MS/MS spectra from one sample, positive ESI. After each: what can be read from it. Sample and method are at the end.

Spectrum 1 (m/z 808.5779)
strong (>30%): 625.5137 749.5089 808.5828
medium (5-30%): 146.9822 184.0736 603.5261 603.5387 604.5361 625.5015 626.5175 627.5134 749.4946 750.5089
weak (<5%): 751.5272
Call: Best ion formula, uncertain: C44H84NNaO8P+. Likely class: Glycerophospholipids. The spectrum may be mixed. Eluted at 9.6 min. Collision energy 15.
Annotated peaks: 808.5828 C44H84NNaO8P+ precursor; 751.5272 C41H77NaO8P+ (C3H7N lost); 750.5089 C40H74NNaO8P+ (C4H10 lost); 749.5089 C41H75NaO8P+ (C3H9N lost); 146.9822 C2H5NaO4P+

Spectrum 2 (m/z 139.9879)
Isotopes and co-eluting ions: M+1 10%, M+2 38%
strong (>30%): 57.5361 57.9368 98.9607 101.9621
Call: Likely inorganic or metal-containing ion. This scan alone may not settle the call. Eluted at 8.3 min. Collision energy 15.

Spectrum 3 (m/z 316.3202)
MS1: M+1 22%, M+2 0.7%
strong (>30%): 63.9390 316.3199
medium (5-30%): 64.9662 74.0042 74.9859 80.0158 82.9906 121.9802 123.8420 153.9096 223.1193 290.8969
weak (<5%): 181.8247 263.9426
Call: Ion formula C19H42NO2+; adduct and structure open. This scan alone may not settle the call. Much of the strong signal is not assigned to this ion. Eluted at 8.0 min. Collision energy 15.

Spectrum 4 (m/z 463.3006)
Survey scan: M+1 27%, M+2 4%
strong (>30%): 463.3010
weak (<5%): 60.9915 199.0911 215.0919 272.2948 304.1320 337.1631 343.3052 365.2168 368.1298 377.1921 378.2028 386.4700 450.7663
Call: Ion formula C25H44NaO6+; adduct and structure open. This scan alone may not settle the call. Eluted at 9.3 min. Collision energy 15.

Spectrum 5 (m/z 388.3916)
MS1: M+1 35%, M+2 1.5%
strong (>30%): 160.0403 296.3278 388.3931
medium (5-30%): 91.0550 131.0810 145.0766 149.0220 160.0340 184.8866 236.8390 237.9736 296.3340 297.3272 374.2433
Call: Best ion formula, uncertain: C27H50N+. Eluted at 8.9 min. Collision energy 15.

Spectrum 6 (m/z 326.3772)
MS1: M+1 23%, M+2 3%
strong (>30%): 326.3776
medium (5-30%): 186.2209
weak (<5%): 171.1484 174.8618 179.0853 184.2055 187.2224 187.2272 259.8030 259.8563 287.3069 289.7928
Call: Tentatively Didecyl-dimethylammonium, CCCCCCCCCC[N+](C)(C)CCCCCCCCCC or a related isomer (C22H48N, [M]+). Likely class: Organonitrogen compounds. This scan alone may not settle the call. Eluted at 8.4 min. Collision energy 15.
Structure candidates for C22H48N [M]+, most likely first: Didecyl-dimethylammonium, CCCCCCCCCC[N+](C)(C)CCCCCCCCCC: 0.54; none of these: 0.46
Annotated peaks: 326.3776 C22H48N+ precursor; 186.2209 C12H28N+; 184.2055 C12H26N+

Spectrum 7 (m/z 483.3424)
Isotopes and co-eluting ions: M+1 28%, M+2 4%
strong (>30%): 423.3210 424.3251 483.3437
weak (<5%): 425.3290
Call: C29H48NaO4+; most likely C29H48O4 as [M+Na]+. No structure assigned. This scan alone may not settle the call. Eluted at 10.9 min. Collision energy 15.
Structure candidates for C29H48O4 [M+Na]+, most likely first: CC(=O)OC1CCC2(C)C3CCC4(C)C(C(C)CCCC(C)C)CCC4C3CC(=O)C2(O)C1: 0.15; none of these: 0.85
Annotated peaks: 483.3437 C29H48NaO4+ precursor; 423.3210 C27H44NaO2+ (C2H4O2 lost)

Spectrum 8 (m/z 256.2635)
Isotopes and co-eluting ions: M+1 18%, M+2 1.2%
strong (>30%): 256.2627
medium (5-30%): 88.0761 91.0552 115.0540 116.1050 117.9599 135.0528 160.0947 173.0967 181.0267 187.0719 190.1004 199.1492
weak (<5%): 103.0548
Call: Ion formula C16H34NO+; adduct and structure open. This scan alone may not settle the call. Eluted at 9.8 min. Collision energy 15.

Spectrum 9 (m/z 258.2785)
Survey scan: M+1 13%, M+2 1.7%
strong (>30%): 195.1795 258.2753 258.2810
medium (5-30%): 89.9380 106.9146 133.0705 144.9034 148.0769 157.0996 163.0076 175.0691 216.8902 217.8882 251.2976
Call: Best ion formula, uncertain: C16H36NO+. Much of the strong signal is not assigned to this ion. Eluted at 8.0 min. Collision energy 15.

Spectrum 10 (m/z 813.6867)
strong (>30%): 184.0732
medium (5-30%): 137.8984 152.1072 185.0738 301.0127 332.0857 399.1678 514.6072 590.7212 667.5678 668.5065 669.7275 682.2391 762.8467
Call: [M+H]+ of SM 42:2;O2, C47H93N2O6P. This scan alone may not settle the call. The spectrum may be mixed. Eluted at 8.3 min. Collision energy 15.
Annotated peaks: 184.0732 C5H15NO4P+; 152.1072 C9H14NO+

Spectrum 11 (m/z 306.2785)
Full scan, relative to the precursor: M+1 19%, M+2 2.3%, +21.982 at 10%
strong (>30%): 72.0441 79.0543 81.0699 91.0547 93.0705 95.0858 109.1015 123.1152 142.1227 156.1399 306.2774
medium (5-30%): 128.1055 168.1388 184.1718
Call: Probably FA 18:3 amide of dimethylamine, C20H35NO, as [M+H]+. Eluted at 9.7 min. Collision energy 15.
Annotated peaks: 306.2774 C20H36NO+ precursor; 168.1388 C10H18NO+; 142.1227 C8H16NO+; 109.1015 C8H13+; 95.0858 C7H11+; 93.0705 C7H9+; 91.0547 C7H7+; 81.0699 C6H9+; 79.0543 C6H7+; 72.0441 C3H6NO+

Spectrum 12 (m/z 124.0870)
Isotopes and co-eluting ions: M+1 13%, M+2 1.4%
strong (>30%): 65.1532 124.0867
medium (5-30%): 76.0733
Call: Ion formula C6H10N3+; adduct and structure open. This scan alone may not settle the call. Eluted at 10.5 min. Collision energy 15.

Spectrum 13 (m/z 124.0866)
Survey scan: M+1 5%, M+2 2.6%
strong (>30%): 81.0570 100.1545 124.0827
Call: Ion formula C6H10N3+; adduct and structure open. This scan alone may not settle the call. Eluted at 10.3 min. Collision energy 15.

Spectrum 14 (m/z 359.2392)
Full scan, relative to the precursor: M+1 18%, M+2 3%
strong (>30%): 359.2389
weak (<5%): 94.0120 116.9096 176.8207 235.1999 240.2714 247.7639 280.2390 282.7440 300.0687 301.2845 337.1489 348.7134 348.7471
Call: Ion formula C17H36NaO6+; adduct and structure open. This ion alone may not settle the call. Eluted at 8.4 min. Collision energy 15.

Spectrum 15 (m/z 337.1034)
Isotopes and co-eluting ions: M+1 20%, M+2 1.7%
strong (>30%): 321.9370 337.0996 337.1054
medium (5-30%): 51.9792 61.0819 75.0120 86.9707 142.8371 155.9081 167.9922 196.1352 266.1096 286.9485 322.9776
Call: Formula: undetermined. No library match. Eluted at 8.3 min. Collision energy 15.

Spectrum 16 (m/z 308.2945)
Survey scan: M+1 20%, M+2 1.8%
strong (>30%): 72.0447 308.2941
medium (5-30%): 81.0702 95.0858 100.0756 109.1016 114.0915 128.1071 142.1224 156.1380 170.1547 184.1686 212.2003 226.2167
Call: Tentatively the lipid FA 18:2 amide of dimethylamine (C20H37NO, [M+H]+). Eluted at 10.1 min. Collision energy 15.
Annotated peaks: 308.2941 C20H38NO+ precursor; 226.2167 C14H28NO+ (C6H10 lost); 212.2003 C13H26NO+ (C7H12 lost); 184.1686 C11H22NO+; 170.1547 C10H20NO+; 156.1380 C9H18NO+; 142.1224 C8H16NO+; 128.1071 C7H14NO+; 114.0915 C6H12NO+; 109.1016 C8H13+; 100.0756 C5H10NO+; 95.0858 C7H11+; 81.0702 C6H9+; 72.0447 C3H6NO+

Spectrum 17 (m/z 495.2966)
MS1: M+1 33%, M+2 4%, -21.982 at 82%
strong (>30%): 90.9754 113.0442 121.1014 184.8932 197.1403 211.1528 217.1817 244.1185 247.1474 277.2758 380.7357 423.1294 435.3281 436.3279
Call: Ion formula C29H45NaO3P+; adduct and structure open. This ion alone may not settle the call. Eluted at 10.9 min. Collision energy 15.

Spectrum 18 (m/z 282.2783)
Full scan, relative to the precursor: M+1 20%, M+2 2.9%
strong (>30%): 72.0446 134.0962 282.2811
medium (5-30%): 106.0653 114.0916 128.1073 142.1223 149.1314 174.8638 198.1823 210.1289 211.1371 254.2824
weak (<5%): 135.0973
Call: Best ion formula, uncertain: C18H36NO+. Eluted at 10.0 min. Collision energy 15.

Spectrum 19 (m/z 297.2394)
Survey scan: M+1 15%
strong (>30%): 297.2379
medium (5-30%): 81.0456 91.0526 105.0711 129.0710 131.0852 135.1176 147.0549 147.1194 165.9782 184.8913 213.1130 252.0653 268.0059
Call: Likely siloxane background ion. This scan alone may not settle the call. Eluted at 9.5 min. Collision energy 15.

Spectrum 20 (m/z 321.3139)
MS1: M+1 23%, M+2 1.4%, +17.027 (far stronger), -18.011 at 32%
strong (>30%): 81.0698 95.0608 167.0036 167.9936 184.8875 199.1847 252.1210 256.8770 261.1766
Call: Best ion formula, uncertain: C22H41O+. This ion alone may not settle the call. Much of the strong signal is not assigned to this ion. Eluted at 11.1 min. Collision energy 15.

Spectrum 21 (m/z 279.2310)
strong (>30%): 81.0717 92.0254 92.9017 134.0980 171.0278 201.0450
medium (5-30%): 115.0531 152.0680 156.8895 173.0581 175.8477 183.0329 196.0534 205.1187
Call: Best ion formula, uncertain: C18H31O2+. Much of the strong signal is not assigned to this ion. Eluted at 8.7 min. Collision energy 15.

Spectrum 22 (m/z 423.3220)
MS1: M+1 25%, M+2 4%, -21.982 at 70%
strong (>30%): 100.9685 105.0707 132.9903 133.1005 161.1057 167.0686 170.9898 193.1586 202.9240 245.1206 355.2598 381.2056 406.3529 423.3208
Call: Best ion formula, uncertain: C27H44NaO2+. This ion alone may not settle the call. Much of the strong signal is not assigned to this ion. Eluted at 10.9 min. Collision energy 15.

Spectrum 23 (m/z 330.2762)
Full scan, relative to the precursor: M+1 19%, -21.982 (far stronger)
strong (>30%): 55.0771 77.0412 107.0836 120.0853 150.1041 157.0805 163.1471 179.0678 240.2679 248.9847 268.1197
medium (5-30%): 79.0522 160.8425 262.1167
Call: Ion formula C20H37NNaO+; adduct and structure open. This ion alone may not settle the call. Much of the strong signal is not assigned to this ion. Eluted at 10.1 min. Collision energy 15.

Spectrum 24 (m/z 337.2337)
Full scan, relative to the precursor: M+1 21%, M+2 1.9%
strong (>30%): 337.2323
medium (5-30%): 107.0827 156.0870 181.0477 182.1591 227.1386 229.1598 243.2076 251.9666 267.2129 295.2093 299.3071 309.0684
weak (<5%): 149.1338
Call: Formula: undetermined. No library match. Eluted at 9.8 min. Collision energy 15.

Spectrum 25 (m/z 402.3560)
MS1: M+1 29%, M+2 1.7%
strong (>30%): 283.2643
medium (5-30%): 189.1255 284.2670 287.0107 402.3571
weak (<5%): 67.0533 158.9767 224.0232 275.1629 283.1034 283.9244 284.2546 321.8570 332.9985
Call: Best ion formula, uncertain: C23H48NO4+. Eluted at 8.3 min. Collision energy 15.
Structure candidates for C23H44O4 [M+NH4]+, most likely first: 12-(oxan-2-yloxy)octadecanoic acid, CCCCCCC(CCCCCCCCCCC(=O)O)OC1CCCCO1: 0.10; none of these: 0.90
Annotated peaks: 402.3571 C23H48NO4+ precursor; 283.2643 C18H35O2+; 67.0533 C5H7+

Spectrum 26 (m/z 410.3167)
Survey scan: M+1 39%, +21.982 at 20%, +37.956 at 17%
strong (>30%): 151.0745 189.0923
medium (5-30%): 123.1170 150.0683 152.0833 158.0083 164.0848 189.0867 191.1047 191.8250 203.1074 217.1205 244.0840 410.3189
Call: Formula candidates: C24H45NO2P+ 0.09. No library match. Eluted at 11.0 min. Collision energy 15.

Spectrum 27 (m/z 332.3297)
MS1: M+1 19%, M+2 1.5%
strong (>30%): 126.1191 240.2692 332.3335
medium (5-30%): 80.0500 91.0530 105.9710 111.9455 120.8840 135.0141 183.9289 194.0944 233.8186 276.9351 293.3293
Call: Tentatively Benzyl-dimethyl-tetradecylammonium, CCCCCCCCCCCCCC[N+](C)(C)Cc1ccccc1 or a related isomer (C23H42N, [M]+). Eluted at 8.3 min. Collision energy 15.

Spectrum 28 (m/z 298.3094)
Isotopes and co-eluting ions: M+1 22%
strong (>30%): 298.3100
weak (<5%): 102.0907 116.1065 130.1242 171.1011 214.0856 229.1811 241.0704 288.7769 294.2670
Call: Tentatively Tridemorph, CCCCCCCCCCCCCN1CC(C)OC(C)C1 or a related isomer (C19H39NO, [M+H]+). Eluted at 10.8 min. Collision energy 15.

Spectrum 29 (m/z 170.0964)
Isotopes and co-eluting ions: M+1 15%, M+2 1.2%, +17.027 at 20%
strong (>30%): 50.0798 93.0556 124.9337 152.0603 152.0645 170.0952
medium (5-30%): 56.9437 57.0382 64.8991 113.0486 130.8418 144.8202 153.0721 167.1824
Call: Formula: undetermined. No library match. Eluted at 10.4 min. Collision energy 15.

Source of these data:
MS platform: Waters SYNAPT G2-S
